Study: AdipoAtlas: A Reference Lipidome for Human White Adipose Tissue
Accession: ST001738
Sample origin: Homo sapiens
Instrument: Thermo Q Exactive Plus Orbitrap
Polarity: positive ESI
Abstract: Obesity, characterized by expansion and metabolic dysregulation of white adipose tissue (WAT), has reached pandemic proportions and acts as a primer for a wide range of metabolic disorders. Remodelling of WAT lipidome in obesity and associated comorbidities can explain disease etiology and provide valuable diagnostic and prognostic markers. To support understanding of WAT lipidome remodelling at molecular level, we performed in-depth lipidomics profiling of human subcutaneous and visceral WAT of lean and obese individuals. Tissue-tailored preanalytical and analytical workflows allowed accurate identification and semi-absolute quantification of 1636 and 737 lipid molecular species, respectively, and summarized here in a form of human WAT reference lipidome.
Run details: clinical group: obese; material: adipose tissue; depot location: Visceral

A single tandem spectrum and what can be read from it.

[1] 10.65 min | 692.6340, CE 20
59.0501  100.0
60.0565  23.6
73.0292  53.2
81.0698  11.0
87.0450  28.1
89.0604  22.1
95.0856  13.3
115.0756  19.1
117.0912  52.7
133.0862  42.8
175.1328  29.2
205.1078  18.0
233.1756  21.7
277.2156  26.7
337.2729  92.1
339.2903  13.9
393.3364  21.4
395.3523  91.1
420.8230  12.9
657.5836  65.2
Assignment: Tentative composition C47H82NO2+. This scan alone may not settle the call. (p = 0.67).
Peaks: 59.0501 = C3H7O+; 73.0292 = C3H5O2+; 81.0698 = C6H9+; 87.0450 = C4H7O2+; 95.0856 = C7H11+; 115.0756 = C6H11O2+; 117.0912 = C6H13O2+; 277.2156 = C18H29O2+
